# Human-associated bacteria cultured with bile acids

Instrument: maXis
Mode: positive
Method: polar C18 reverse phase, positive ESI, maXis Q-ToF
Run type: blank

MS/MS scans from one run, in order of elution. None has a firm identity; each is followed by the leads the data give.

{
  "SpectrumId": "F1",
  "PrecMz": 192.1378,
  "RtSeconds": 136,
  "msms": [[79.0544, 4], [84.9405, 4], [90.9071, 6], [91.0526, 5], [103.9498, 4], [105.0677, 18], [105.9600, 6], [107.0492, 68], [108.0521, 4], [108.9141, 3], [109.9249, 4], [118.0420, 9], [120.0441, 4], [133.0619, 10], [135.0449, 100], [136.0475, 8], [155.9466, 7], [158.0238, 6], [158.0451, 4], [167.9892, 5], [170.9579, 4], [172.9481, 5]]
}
Ion formula C12H18NO+; adduct and structure open. A better scan would help confirm this. Much of the strong signal is not assigned to this ion.

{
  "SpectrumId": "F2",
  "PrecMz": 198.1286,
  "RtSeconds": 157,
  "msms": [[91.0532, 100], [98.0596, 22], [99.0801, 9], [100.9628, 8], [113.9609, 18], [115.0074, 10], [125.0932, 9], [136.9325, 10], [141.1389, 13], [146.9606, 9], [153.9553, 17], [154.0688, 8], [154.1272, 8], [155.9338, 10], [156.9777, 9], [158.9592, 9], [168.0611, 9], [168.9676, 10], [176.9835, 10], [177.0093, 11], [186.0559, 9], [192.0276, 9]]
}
Ion formula C14H16N+; adduct and structure open. A better scan would help confirm this.

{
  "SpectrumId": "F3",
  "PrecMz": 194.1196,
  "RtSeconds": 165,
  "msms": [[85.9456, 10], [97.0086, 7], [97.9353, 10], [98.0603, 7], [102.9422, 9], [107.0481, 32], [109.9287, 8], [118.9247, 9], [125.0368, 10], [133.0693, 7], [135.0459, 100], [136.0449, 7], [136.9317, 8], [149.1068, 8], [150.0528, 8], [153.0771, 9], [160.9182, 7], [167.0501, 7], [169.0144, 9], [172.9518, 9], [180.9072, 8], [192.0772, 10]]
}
Neutral losses: C3H9N to 135.0459. Low-mass fragments fit 98.0603 C5H8NO+.

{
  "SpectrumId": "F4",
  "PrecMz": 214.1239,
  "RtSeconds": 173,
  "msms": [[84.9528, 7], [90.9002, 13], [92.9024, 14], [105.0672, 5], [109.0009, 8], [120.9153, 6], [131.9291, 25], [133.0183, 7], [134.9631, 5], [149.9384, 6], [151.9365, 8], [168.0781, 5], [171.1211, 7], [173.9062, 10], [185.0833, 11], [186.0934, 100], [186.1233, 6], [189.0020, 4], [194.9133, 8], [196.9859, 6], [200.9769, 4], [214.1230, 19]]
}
Ion formula C14H16NO+; adduct and structure open. A better scan would help confirm this. Much of the strong signal is not assigned to this ion.

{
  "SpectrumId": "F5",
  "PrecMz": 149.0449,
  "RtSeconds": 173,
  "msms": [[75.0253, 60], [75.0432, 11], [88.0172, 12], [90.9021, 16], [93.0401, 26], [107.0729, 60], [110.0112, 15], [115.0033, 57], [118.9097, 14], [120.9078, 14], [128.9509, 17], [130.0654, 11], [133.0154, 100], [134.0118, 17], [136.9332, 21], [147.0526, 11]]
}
Ion formula probably C6H13S2+. A better scan would help confirm this. Much of the strong signal is not assigned to this ion.

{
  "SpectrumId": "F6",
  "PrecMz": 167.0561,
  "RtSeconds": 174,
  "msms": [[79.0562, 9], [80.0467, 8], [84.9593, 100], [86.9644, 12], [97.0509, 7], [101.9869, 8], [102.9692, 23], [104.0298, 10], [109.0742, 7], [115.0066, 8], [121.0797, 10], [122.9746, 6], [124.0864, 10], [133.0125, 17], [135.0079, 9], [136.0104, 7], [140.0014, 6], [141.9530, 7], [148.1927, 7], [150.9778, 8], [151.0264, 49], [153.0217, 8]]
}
Ion formula probably C5H11O6+. A better scan would help confirm this. Much of the strong signal is not assigned to this ion.

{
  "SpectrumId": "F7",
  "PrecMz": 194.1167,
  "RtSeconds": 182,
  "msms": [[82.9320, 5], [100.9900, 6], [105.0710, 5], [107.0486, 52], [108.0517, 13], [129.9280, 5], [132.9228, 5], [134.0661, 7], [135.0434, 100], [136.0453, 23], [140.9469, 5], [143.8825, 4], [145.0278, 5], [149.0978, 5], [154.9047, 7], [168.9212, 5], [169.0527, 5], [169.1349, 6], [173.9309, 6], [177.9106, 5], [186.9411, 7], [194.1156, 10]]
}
Ion formula C11H16NO2+; adduct and structure open. A better scan would help confirm this. (p = 0.96).
Ranked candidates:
  (4-carboxyphenyl)methyl-trimethylazanium, C[N+](C)(C)Cc1ccc(C(=O)O)cc1 as [M]+, p=13%
  2-phenyl-2-(trimethylazaniumyl)acetate, C[N+](C)(C)C(C(=O)[O-])c1ccccc1 as [M+H]+, p=3%
  C[N+](C)(C)CC(=O)c1ccc(O)cc1 as [M]+ (in silico), p=3%
  none of these, p=81%
Fragment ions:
  107.0486 C7H7O+
  135.0434 C8H7O2+
  194.1156 precursor

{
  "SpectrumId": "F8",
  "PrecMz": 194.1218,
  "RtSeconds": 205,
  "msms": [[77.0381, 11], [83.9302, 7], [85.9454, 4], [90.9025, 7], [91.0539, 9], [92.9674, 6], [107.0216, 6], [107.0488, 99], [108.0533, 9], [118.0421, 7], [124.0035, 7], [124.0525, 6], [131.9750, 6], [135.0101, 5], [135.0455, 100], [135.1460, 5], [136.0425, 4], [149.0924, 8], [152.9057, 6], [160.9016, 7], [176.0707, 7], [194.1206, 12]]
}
Not annotated.

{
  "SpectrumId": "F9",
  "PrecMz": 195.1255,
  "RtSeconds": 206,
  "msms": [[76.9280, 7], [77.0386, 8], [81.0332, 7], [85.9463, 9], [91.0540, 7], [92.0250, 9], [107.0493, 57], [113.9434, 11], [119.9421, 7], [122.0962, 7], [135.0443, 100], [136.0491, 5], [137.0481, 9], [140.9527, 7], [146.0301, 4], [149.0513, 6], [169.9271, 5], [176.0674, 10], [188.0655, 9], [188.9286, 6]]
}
Low-mass fragments fit 122.0962 C8H12N+.

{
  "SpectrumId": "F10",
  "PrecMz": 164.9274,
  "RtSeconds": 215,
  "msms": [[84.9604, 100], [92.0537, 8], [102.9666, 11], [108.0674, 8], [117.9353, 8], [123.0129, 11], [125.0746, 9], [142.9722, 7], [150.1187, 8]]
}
Ion formula probably C2H4Cl3O2+. (p = 0.73).
Ranked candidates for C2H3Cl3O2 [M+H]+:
  1,2,2-trichloroethane-1,1-diol, OC(O)(Cl)C(Cl)Cl, p=20%
  Chloral, OC(O)C(Cl)(Cl)Cl, p=5%
  none of these, p=75%
Fragment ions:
  84.9604 CH3Cl2+

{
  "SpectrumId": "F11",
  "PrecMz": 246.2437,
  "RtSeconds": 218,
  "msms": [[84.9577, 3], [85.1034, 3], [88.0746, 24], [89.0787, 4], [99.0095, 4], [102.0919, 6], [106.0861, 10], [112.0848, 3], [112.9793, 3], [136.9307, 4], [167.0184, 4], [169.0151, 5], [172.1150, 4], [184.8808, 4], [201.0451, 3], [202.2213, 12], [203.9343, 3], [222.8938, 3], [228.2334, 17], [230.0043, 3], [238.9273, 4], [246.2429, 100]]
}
Ion formula probably C14H32NO2+.

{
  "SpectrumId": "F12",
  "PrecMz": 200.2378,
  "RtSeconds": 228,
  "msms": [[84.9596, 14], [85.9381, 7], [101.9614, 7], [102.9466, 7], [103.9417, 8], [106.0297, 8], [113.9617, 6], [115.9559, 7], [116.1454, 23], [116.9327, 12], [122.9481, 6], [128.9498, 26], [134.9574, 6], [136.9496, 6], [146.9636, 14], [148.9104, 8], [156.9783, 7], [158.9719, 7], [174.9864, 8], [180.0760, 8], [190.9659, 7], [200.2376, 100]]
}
Ion formula probably C13H30N+.

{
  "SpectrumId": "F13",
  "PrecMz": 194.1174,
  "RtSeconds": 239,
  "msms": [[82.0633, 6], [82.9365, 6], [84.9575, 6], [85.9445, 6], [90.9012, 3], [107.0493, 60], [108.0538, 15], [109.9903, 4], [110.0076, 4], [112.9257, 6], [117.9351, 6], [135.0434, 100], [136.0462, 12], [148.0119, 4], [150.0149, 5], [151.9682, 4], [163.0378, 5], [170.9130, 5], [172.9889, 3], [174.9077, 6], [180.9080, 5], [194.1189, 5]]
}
Ion formula C11H16NO2+; adduct and structure open. A better scan would help confirm this. (p = 0.97).
Fragment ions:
  107.0493 C7H7O+
  135.0434 C8H7O2+
  194.1189 precursor

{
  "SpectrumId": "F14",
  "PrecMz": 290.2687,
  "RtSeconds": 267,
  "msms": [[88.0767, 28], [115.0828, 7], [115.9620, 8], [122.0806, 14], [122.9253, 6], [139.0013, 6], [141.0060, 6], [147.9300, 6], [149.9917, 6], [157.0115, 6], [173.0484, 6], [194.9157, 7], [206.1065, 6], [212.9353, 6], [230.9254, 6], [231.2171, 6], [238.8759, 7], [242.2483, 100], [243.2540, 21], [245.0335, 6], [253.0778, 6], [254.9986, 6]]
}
Ion formula probably C16H36NO3+. (p = 0.87).
Fragment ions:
  122.0806 C4H12NO3+
  242.2483 C15H32NO+

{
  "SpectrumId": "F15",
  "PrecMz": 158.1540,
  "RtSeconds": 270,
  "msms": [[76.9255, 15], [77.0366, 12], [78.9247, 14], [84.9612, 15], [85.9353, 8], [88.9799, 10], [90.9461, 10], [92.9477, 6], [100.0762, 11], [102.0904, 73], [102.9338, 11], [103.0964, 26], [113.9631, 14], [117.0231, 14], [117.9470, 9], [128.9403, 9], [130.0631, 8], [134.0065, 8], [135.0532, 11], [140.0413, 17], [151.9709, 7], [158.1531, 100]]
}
Ion formula probably C9H20NO+.

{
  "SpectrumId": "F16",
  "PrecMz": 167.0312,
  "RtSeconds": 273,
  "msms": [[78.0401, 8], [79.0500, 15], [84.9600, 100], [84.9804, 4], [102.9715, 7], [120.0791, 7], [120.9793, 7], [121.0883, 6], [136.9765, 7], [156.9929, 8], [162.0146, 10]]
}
Likely inorganic or metal-containing ion. A better scan would help confirm this. (p = 0.75)

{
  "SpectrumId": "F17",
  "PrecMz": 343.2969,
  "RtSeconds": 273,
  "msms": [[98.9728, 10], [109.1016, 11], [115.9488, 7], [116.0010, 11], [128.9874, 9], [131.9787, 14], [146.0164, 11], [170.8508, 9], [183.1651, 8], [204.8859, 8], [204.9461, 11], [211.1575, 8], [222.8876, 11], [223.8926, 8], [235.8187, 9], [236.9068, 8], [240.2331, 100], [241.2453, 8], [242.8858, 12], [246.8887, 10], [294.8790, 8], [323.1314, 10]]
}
Ion formula probably C19H39N2O3+. Likely class: Carboxylic acids and derivatives. (p = 0.90).
Fragment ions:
  109.1016 C8H13+
  240.2331 C15H30NO+

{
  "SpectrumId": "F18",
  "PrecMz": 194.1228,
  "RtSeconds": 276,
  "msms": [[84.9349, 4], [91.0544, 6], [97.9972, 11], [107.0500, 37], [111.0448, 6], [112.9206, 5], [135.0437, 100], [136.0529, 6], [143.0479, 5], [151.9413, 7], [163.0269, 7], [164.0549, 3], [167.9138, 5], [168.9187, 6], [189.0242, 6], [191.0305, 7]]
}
Unknown.

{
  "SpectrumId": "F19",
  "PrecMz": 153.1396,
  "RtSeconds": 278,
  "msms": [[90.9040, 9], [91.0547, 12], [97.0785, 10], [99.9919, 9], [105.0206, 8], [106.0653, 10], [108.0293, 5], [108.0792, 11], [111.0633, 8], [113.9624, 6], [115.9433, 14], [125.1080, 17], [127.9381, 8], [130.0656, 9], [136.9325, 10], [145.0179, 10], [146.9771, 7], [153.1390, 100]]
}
Ion formula probably C9H17N2+. A better scan would help confirm this.

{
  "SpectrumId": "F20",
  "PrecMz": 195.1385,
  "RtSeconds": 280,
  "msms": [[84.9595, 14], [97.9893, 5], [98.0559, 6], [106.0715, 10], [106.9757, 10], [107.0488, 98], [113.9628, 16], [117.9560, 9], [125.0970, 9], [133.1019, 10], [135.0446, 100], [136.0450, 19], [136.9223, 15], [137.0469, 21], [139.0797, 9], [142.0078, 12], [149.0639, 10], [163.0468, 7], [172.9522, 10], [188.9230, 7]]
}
Ion formula probably C12H19O2+. A better scan would help confirm this. Much of the strong signal is not assigned to this ion.

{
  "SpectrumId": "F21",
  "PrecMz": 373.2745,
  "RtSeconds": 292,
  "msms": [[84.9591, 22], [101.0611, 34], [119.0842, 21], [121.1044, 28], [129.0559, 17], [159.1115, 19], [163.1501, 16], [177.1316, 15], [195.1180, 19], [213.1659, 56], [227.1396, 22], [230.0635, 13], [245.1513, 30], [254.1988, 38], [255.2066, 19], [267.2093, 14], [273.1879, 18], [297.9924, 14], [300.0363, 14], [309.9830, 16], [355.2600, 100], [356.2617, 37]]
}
Ion formula probably C24H37O3+. Much of the strong signal is not assigned to this ion.

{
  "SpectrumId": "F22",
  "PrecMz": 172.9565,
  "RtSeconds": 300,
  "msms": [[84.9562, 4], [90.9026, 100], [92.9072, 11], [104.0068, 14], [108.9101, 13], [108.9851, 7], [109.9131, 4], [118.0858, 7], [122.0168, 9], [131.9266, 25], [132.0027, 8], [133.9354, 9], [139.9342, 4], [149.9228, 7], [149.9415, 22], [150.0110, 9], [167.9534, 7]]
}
Likely inorganic or metal-containing ion. (p = 0.80)
